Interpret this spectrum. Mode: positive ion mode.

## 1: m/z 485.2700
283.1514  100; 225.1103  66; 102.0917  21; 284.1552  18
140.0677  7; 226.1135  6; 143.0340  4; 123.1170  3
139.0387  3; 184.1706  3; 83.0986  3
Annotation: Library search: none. No confident formula. tR 83 s.

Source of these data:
Sample origin: Homo sapiens
Mass spectrometer: Q Exactive
Time: day 2
Material: feces
Extract: ethanol-water (9:1)
Method: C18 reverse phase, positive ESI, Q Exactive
Tags: SEED, untargeted metabolomics, fecal
Accession: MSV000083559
